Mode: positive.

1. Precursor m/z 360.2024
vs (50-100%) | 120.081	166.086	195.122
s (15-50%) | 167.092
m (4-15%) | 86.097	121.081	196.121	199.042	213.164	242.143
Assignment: Candidate ion formulas, none certain: C17H30NO7+, score 0.61. If C17H30NO7+: assigned ions: 213.164 C16H21+, 195.122 C8H19O5+, 166.086 C9H12NO2+. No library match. Retention 33 s.

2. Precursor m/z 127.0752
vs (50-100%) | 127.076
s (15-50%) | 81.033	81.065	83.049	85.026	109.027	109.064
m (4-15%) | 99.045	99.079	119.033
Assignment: Ion formula C7H11O2+; adduct and structure open. This scan alone may not settle the call. Retention 34 s.

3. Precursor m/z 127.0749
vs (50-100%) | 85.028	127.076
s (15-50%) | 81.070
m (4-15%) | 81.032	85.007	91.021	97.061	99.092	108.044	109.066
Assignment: Likely formula C7H10O2 ([M+H]+, ion C7H11O2+). This scan alone may not settle the call. Retention 36 s.
Candidates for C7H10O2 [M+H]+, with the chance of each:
- 2,5-dimethyl-2,3-dihydropyran-4-one, CC1=COC(C)CC1=O: 0.06
- 2-oxohept-3-enal, CCCC=CC(=O)C=O: 0.05
- 5-methyl-3-oxohex-4-enal, CC(C)=CC(=O)CC=O: 0.05
- 2-propylbut-2-enedial, CCCC(C=O)=CC=O: 0.03
- other: 0.81
Assigned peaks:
- 81.070 = C6H9+
- 85.028 = C4H5O2+
- 127.076 = C7H11O2+ precursor

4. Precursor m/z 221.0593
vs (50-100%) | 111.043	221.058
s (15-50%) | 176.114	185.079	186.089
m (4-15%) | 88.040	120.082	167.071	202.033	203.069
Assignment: Tentative composition C10H10ClN4+. This scan alone may not settle the call. Retention 38 s.

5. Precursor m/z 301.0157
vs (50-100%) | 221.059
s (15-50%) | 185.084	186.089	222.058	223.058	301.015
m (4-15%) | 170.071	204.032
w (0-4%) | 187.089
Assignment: Mass differences fit SO3 to 221.059. Candidate ion formulas, none certain: C10H10ClN4O3S+, score 0.21. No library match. Retention 38 s.

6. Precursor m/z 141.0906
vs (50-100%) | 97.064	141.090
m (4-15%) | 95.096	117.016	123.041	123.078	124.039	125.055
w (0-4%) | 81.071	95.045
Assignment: Ion formula C8H13O2+; adduct and structure open. This scan alone may not settle the call. Retention 39 s.
Assigned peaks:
- 97.064 = C6H9O+
- 141.090 = C8H13O2+ precursor

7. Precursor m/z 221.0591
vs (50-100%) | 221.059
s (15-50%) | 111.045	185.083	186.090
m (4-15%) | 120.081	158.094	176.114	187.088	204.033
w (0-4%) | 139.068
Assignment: Tentative composition C10H10ClN4+. Retention 39 s.

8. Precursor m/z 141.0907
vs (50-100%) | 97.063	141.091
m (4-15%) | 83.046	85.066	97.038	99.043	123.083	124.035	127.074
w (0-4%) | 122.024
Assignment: Ion formula C8H13O2+; adduct and structure open. This scan alone may not settle the call. Some main peaks are unassigned, so the spectrum may be mixed. Retention 39 s.

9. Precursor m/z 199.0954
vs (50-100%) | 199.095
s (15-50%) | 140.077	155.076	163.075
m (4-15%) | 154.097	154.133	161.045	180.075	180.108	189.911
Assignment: Ion formula C10H15O4+; adduct and structure open. This scan alone may not settle the call. Retention 40 s.

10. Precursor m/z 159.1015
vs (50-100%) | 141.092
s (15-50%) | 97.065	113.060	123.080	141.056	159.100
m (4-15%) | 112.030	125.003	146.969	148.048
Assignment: Likely formula C8H14O3 ([M+H]+, ion C8H15O3+). This scan alone may not settle the call. Retention 40 s.
Assigned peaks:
- 97.065 = C6H9O+
- 113.060 = C6H9O2+
- 123.080 = C8H11O+
- 141.092 = C8H13O2+
- 159.100 = C8H15O3+ precursor

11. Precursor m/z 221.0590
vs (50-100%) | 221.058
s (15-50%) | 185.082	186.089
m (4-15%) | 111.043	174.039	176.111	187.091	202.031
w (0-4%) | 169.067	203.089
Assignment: Likely formula C10H9ClN4 ([M+H]+, ion C10H10ClN4+). Retention 40 s.
Assigned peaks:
- 185.082 = C10H9N4+
- 186.089 = C10H10N4+•
- 221.058 = C10H10ClN4+ precursor

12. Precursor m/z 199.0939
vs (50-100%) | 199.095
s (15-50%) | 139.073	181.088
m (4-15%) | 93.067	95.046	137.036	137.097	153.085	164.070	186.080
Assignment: Mass differences fit C2H4O2 to 139.073. Formula: undetermined. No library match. Retention 40 s.

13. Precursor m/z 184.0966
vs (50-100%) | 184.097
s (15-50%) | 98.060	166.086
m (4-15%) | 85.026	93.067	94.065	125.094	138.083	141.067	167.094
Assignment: Likely formula C9H13NO3 ([M+H]+, ion C9H14NO3+). Retention 41 s.

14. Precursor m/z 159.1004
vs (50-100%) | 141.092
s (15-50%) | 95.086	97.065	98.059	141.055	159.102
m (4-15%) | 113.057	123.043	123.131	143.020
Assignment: By mass alone: 97.065 C6H9O+, 95.086 C7H11+. Formula: undetermined. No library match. Retention 41 s.

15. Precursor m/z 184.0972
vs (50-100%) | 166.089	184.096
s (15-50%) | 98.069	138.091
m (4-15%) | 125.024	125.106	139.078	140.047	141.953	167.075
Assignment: Ion formula C9H14NO3+; adduct and structure open. Retention 42 s.

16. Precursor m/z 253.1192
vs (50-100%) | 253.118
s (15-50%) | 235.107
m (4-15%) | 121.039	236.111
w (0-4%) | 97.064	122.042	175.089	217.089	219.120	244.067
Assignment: Likely formula C12H16N2O4 ([M+H]+, ion C12H17N2O4+). This scan alone may not settle the call. Retention 43 s.
Assigned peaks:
- 97.064 = C6H9O+
- 121.039 = C6H5N2O+
- 235.107 = C12H15N2O3+
- 253.118 = C12H17N2O4+ precursor

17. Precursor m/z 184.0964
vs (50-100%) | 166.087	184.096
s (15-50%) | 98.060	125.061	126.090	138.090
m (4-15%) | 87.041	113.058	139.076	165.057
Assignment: Tentative composition C9H14NO3+. Retention 43 s.

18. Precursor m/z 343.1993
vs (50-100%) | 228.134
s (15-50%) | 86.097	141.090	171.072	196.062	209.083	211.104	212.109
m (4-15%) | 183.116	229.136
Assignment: By mass alone: 86.097 C5H12N+. Commonly read as 86.097 (leucine or isoleucine immonium), though other structures fit. Formula: undetermined. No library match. Retention 44 s.

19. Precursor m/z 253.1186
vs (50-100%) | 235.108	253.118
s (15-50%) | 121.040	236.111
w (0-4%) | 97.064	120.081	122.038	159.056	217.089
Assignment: Likely formula C12H16N2O4 ([M+H]+, ion C12H17N2O4+). Retention 45 s.
Assigned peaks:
- 121.040 = C6H5N2O+
- 235.108 = C12H15N2O3+
- 253.118 = C12H17N2O4+ precursor

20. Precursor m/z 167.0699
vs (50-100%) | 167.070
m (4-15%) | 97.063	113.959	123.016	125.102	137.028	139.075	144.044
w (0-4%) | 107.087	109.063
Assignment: Tentative composition C9H11O3+. This scan alone may not settle the call. Retention 45 s.

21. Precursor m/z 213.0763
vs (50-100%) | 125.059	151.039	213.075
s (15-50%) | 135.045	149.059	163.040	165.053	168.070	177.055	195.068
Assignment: Tentative composition C10H13O5+. Retention 48 s.
Assigned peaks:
- 125.059 = C7H9O2+
- 149.059 = C9H9O2+
- 151.039 = C8H7O3+
- 165.053 = C9H9O3+
- 177.055 = C10H9O3+
- 213.075 = C10H13O5+ precursor

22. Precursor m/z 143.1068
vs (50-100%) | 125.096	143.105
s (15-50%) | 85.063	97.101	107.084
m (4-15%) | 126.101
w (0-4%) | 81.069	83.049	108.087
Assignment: Likely formula C8H14O2 ([M+H]+, ion C8H15O2+). This scan alone may not settle the call. Retention 49 s.
Assigned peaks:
- 97.101 = C7H13+
- 107.084 = C8H11+
- 125.096 = C8H13O+
- 143.105 = C8H15O2+ precursor

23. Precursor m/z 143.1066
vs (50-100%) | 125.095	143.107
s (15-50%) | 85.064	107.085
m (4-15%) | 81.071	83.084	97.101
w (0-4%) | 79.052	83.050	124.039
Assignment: Likely formula C8H14O2 ([M+H]+, ion C8H15O2+). This scan alone may not settle the call. Retention 50 s.
Assigned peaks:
- 83.050 = C5H7O+
- 85.064 = C5H9O+
- 97.101 = C7H13+
- 107.085 = C8H11+
- 125.095 = C8H13O+
- 143.107 = C8H15O2+ precursor

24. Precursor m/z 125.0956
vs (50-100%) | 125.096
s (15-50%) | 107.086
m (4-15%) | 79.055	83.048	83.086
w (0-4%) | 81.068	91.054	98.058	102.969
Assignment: Likely formula C8H12O ([M+H]+, ion C8H13O+). Retention 50 s.
Candidates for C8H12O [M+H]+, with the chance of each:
- 3,6-dimethylcyclohex-3-en-1-one, CC1=CCC(C)C(=O)C1: 0.17
- 6-Methyl-3,5-heptadien-2-one, CC(=O)C=CC=C(C)C: 0.17
- 4,6-dimethylcyclohex-3-en-1-one, CC1=CCC(=O)C(C)C1: 0.05
- 3,5,5-trimethyl-2-cyclopenten-1-one, CC1=CC(=O)C(C)(C)C1: 0.03
- other: 0.58
Assigned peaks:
- 79.055 = C6H7+
- 83.086 = C6H11+
- 91.054 = C7H7+
- 107.086 = C8H11+
- 125.096 = C8H13O+ precursor

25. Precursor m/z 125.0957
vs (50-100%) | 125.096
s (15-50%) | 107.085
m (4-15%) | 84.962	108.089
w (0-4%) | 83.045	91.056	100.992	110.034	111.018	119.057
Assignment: Ion formula C8H13O+; adduct and structure open. This scan alone may not settle the call. Retention 51 s.

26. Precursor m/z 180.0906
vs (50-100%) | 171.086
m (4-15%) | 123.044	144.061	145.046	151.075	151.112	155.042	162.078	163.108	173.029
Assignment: By mass alone: 123.044 C7H7O2+. Formula: undetermined. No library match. Retention 51 s.

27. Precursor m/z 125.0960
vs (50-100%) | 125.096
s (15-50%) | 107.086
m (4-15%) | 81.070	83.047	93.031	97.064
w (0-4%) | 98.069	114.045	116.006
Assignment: Likely formula C8H12O ([M+H]+, ion C8H13O+). Retention 52 s.
Candidates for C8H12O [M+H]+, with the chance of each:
- 2,4-dimethylcyclohex-2-en-1-one, CC1=CC(C)CCC1=O: 0.11
- 3,4-dimethylcyclohex-2-en-1-one, CC1=CC(=O)CCC1C: 0.07
- 1-(5-methylcyclopenten-1-yl)ethanone, CC(=O)C1=CCCC1C: 0.03
- 2,3-Dimethyl-2-cyclohexen-1-one, CC1=C(C)C(=O)CCC1: 0.03
- other: 0.76
Assigned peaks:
- 81.070 = C6H9+
- 97.064 = C6H9O+
- 107.086 = C8H11+
- 125.096 = C8H13O+ precursor

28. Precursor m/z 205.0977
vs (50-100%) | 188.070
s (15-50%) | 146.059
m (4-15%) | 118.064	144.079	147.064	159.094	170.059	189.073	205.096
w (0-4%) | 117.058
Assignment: [M+H]+ of C11H12N2O2, probably Tryptophan, NC(Cc1c[nH]c2ccccc12)C(=O)O. This scan alone may not settle the call. Retention 52 s.
Candidates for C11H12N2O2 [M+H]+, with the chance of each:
- Tryptophan, NC(Cc1c[nH]c2ccccc12)C(=O)O: 0.87
- other: 0.13
Assigned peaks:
- 146.059 = C9H8NO+
- 188.070 = C11H10NO2+
- 205.096 = C11H13N2O2+ precursor

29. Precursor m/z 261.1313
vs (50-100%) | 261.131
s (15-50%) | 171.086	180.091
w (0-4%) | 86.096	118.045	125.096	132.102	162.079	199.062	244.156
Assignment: Ion formula C10H22NaO6+; adduct and structure open. This ion alone may not settle the call. Retention 53 s.

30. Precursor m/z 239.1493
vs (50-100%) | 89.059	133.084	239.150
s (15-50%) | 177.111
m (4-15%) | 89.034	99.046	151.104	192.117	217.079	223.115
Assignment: [M+H]+ of C10H22O6, probably pentaethylene glycol, OCCOCCOCCOCCOCCO. Likely class: Organooxygen compounds. This scan alone may not settle the call. Retention 53 s.
Candidates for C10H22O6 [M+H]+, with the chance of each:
- pentaethylene glycol, OCCOCCOCCOCCOCCO: 0.86
- other: 0.14
Assigned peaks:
- 89.059 = C4H9O2+
- 177.111 = C8H17O4+
- 239.150 = C10H23O6+ precursor

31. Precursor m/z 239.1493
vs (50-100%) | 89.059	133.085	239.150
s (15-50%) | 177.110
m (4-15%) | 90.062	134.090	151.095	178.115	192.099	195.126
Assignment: [M+H]+ of C10H22O6; a weak lead is pentaethylene glycol, OCCOCCOCCOCCOCCO or something close to it. This scan alone may not settle the call. Retention 54 s.
Candidates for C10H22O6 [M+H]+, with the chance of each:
- pentaethylene glycol, OCCOCCOCCOCCOCCO: 0.39
- 2-[2-[1-[2-(2-hydroxyethoxy)ethoxy]ethoxy]ethoxy]ethanol, CC(OCCOCCO)OCCOCCO: 0.03
- 4-[2-[2-(2-hydroxyethoxy)ethoxy]ethoxy]butane-1,3-diol, OCCOCCOCCOCC(O)CCO: 0.03
- other: 0.55
Assigned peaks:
- 89.059 = C4H9O2+
- 133.085 = C6H13O3+
- 239.150 = C10H23O6+ precursor

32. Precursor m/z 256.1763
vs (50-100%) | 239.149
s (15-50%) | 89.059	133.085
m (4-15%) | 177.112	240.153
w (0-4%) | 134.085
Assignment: [M+NH4]+ of C10H22O6, probably pentaethylene glycol, OCCOCCOCCOCCOCCO. Retention 54 s.
Candidates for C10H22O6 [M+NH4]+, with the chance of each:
- pentaethylene glycol, OCCOCCOCCOCCOCCO: 0.89
- other: 0.11
Assigned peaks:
- 89.059 = C4H9O2+
- 133.085 = C6H13O3+
- 177.112 = C8H17O4+
- 239.149 = C10H23O6+

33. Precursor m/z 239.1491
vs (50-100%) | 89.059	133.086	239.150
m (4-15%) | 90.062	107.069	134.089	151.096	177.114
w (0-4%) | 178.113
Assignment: [M+H]+ of C10H22O6; a weak lead is pentaethylene glycol, OCCOCCOCCOCCOCCO or something close to it. This scan alone may not settle the call. Retention 55 s.
Candidates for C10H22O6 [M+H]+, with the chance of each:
- pentaethylene glycol, OCCOCCOCCOCCOCCO: 0.39
- 2-[2-[1-[2-(2-hydroxyethoxy)ethoxy]ethoxy]ethoxy]ethanol, CC(OCCOCCO)OCCOCCO: 0.03
- 4-[2-[2-(2-hydroxyethoxy)ethoxy]ethoxy]butane-1,3-diol, OCCOCCOCCOCC(O)CCO: 0.03
- other: 0.55
Assigned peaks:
- 89.059 = C4H9O2+
- 133.086 = C6H13O3+
- 151.096 = C6H15O4+
- 239.150 = C10H23O6+ precursor

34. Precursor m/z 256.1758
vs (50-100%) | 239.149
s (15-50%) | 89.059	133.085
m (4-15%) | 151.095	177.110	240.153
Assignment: [M+NH4]+ of C10H22O6, probably pentaethylene glycol, OCCOCCOCCOCCOCCO. Retention 55 s.
Candidates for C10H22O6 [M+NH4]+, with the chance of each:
- pentaethylene glycol, OCCOCCOCCOCCOCCO: 0.89
- other: 0.11
Assigned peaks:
- 89.059 = C4H9O2+
- 133.085 = C6H13O3+
- 151.095 = C6H15O4+
- 239.149 = C10H23O6+
